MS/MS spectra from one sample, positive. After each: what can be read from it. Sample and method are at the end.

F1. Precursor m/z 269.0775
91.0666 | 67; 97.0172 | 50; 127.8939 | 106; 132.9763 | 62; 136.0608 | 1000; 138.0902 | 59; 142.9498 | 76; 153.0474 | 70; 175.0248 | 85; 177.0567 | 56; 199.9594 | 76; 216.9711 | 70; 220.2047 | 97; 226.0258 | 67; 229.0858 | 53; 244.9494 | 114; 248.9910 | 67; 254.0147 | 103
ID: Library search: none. Tentative formulas, best first: C11H13N2O6+ (score 0.26, explains 33%). Retention time: 0.5 min.

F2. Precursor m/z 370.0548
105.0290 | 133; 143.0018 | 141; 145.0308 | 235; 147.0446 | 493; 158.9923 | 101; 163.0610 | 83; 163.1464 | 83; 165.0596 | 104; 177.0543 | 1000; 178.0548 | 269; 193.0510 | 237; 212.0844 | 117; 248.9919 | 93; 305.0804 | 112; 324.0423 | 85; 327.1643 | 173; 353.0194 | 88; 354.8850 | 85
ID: Ion formula probably C13H17KNO9+. This ion alone may not settle the call. Confidence 0.74. Retention time: 1.7 min.
Annotated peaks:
  147.0446 = C9H7O2+
  158.9923 = C5H3O6+
  163.0610 = C6H11O5+
  177.0543 = C10H9O3+
  193.0510 = C10H9O4+

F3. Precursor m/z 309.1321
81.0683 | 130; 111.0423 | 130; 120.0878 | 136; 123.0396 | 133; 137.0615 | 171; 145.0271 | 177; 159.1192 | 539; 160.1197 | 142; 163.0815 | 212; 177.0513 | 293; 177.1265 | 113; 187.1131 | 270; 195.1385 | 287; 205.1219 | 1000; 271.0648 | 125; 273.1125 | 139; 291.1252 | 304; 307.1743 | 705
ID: Ion formula probably C16H21O6+. Some main peaks are unassigned, so the spectrum may be mixed. Retention time: 1.9 min.

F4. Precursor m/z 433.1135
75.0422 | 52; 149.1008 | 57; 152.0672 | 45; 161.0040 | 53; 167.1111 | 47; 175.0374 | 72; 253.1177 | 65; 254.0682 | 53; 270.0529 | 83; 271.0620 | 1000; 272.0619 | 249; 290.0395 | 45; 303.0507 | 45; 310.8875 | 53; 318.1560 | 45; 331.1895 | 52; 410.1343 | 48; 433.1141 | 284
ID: Ion formula probably C21H21O10+. Confidence 0.69. Retention time: 2.8 min.
Annotated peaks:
  175.0374 = C10H7O3+
  271.0620 = C15H11O5+
  303.0507 = C15H11O7+
  433.1141 = C21H21O10+ (precursor)

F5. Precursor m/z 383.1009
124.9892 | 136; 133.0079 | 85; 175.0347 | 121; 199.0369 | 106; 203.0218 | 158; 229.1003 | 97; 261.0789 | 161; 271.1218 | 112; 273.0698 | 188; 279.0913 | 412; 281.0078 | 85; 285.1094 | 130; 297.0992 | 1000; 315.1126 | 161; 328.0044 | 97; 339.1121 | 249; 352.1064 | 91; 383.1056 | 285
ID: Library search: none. Tentative formulas, best first: C15H19N4O6S+ (score 0.09, explains 85%). Neutral losses: CO2 to 339.1121, C3H2O3 to 297.0992. Retention time: 3.0 min.

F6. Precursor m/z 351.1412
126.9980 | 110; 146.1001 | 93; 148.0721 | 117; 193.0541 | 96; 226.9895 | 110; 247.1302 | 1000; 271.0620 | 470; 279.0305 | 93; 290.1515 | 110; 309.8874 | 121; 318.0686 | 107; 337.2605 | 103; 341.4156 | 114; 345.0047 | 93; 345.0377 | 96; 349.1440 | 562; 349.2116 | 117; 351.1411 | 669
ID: Ion formula probably C16H24NaO7+. This ion alone may not settle the call. Retention time: 3.2 min.

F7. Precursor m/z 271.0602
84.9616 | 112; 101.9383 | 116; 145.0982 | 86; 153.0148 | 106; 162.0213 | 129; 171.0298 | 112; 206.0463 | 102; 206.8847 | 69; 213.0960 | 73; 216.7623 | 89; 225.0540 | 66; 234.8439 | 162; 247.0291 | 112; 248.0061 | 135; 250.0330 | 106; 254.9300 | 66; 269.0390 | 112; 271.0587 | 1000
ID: Ion formula probably C15H11O5+. This ion alone may not settle the call. Some main peaks are unassigned, so the spectrum may be mixed. Retention time: 4.0 min.

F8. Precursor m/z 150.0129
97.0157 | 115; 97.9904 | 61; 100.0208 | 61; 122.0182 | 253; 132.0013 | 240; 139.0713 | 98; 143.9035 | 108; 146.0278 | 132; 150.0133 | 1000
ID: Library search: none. Formula: undetermined. Neutral losses: H2O to 132.0013, CO to 122.0182. Retention time: 4.6 min.

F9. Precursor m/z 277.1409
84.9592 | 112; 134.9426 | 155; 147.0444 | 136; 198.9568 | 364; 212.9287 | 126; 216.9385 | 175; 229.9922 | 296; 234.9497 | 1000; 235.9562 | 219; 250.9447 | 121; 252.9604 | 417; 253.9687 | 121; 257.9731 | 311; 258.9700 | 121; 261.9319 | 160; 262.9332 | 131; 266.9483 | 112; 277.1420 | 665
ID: Composition C14H22NaO4+; not identified further. This ion alone may not settle the call. Some main peaks are unassigned, so the spectrum may be mixed. Retention time: 4.8 min.

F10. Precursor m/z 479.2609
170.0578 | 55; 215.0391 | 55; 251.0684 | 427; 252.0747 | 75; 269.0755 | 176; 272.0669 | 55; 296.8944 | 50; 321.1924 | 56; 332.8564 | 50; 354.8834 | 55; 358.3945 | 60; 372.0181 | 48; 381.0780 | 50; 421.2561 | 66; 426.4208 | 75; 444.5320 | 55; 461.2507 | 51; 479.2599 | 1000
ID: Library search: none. Formula: undetermined. Neutral losses: H2O to 461.2507. Retention time: 5.5 min.

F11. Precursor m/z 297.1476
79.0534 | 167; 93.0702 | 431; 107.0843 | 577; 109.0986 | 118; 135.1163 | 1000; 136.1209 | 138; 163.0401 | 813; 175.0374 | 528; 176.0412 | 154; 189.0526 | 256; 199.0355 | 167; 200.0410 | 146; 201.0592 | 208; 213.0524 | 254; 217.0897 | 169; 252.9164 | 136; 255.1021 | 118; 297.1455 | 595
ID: Composition C19H21O3+; not identified further. This scan alone may not settle the call. Confidence 0.97. Retention time: 6.1 min.
Annotated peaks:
  79.0534 = C6H7+
  93.0702 = C7H9+
  107.0843 = C8H11+
  135.1163 = C10H15+
  163.0401 = C9H7O3+
  175.0374 = C10H7O3+
  255.1021 = C16H15O3+
  297.1455 = C19H21O3+ (precursor)

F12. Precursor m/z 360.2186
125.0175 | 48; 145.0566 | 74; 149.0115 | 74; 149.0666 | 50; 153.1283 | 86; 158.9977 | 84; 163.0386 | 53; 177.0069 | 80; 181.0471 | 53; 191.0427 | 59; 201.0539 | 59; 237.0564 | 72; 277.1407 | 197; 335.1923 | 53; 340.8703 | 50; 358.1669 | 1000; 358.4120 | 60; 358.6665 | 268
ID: Ion formula probably C21H30NO4+. This scan alone may not settle the call. Some main peaks are unassigned, so the spectrum may be mixed. Retention time: 6.2 min.

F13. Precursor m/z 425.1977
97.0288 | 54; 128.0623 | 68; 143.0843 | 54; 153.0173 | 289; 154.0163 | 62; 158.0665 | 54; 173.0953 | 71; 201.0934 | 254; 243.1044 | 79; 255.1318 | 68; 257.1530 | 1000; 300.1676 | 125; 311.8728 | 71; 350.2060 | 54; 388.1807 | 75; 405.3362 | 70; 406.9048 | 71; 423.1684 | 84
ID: Ion formula probably C25H29O6+. Confidence 0.69. Retention time: 6.8 min.
Chance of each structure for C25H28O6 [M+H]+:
  Sigmoidin A, CC(C)=CCc1cc(C2CC(=O)c3c(O)cc(O)cc3O2)c(CC=C(C)C)c(O)c1O: 0.24
  other: 0.76
Annotated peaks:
  97.0288 = C5H5O2+
  143.0843 = C11H11+
  153.0173 = C7H5O4+
  173.0953 = C12H13O+
  257.1530 = C17H21O2+

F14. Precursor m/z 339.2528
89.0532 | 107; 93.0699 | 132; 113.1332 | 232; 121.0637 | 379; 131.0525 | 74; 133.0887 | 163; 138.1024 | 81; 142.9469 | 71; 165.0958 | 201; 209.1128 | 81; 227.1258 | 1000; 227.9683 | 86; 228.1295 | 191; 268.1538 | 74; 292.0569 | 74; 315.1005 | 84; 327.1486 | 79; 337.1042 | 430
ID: Likely formula C20H34O4 ([M+H]+, ion C20H35O4+). Confidence 0.71. Retention time: 7.4 min.
Chance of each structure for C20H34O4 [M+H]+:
  CC(C)(C)CC(C)(C)c1ccc(OCCOCCOCCO)cc1: 0.20
  other: 0.80
Annotated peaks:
  93.0699 = C7H9+
  113.1332 = C8H17+
  121.0637 = C8H9O+
  227.1258 = C12H19O4+

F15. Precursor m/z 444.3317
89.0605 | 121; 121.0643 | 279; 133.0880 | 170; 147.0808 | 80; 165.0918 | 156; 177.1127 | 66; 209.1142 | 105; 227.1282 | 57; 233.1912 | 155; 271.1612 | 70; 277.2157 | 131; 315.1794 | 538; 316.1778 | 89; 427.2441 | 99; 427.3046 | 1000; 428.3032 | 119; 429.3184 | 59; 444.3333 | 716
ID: [M+NH4]+ of C24H42O6, probably CC(C)(C)CC(C)(C)c1ccc(OCCOCCOCCOCCOCCO)cc1. This scan alone may not settle the call. Confidence 0.73. Retention time: 7.5 min.
Chance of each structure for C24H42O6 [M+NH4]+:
  CC(C)(C)CC(C)(C)c1ccc(OCCOCCOCCOCCOCCO)cc1: 0.73
  other: 0.27
Annotated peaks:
  121.0643 = C8H9O+
  147.0808 = C10H11O+
  165.0918 = C10H13O2+
  227.1282 = C12H19O4+
  233.1912 = C16H25O+ (*CCOc1ccc(C(C)(C)CC(C)(C)C)cc1)
  315.1794 = C16H27O6+ (*c1ccc(OCCOCCOCCOCCOCCO)cc1)
  316.1778 = C15H26NO6+
  427.3046 = C24H43O6+
  428.3032 = C23H42NO6+
  444.3333 = C24H46NO6+ (precursor)

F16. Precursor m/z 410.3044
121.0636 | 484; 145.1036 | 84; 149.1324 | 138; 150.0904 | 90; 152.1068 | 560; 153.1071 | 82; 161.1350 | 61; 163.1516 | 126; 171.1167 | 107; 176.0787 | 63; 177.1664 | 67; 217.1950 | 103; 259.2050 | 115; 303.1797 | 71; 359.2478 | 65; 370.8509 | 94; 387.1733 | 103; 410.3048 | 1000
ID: Ion formula probably C27H40NO2+. Confidence 0.88. Retention time: 9.0 min.
Annotated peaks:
  121.0636 = C8H9O+
  149.1324 = C11H17+
  150.0904 = C9H12NO+
  152.1068 = C9H14NO+
  171.1167 = C13H15+
  217.1950 = C16H25+
  259.2050 = C18H27O+
  410.3048 = C27H40NO2+ (precursor)

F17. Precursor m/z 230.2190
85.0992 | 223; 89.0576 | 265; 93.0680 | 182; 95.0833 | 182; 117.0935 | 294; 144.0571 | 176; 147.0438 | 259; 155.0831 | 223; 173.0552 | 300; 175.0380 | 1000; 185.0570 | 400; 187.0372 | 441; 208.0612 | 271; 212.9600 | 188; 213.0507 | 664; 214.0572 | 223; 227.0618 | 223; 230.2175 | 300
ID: Ion formula probably C14H29O2+. The selected precursor is its M+1 isotope peak. Retention time: 9.0 min.

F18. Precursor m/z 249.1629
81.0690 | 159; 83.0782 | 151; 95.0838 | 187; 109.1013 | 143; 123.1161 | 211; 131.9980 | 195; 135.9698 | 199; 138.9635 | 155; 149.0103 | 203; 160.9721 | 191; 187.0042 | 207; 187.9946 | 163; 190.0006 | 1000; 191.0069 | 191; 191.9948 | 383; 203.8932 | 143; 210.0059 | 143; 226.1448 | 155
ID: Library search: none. Formula: undetermined. Low-mass fragments fit 109.1013 C8H13+. Retention time: 10.4 min.

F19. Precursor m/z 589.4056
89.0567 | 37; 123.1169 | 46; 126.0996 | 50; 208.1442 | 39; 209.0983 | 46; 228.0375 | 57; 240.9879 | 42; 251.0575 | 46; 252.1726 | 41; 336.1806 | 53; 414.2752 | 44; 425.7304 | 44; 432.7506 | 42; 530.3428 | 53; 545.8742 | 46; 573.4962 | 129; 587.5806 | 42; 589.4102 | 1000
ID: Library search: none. Formula: undetermined. Low-mass fragments fit 123.1169 C9H15+. Retention time: 11.4 min.

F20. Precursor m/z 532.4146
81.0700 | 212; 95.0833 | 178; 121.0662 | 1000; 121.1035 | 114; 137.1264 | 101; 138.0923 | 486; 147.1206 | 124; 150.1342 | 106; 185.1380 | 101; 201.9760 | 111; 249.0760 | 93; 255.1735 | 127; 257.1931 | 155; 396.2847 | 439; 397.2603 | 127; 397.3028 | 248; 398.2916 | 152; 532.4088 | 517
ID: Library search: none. Formula: undetermined. Low-mass fragments fit 138.0923 C8H12NO+, 81.0700 C6H9+. Retention time: 11.7 min.

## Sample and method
Species: Citrus sinensis
Mass spectrometer: maXis 4G
Preparation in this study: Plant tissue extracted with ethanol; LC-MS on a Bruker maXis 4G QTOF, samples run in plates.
Run details: genotype: rootstock: Swingle; strain: Hamlin; hlb disease rating: 1.5; health: Survivor; material: Leaf
Project: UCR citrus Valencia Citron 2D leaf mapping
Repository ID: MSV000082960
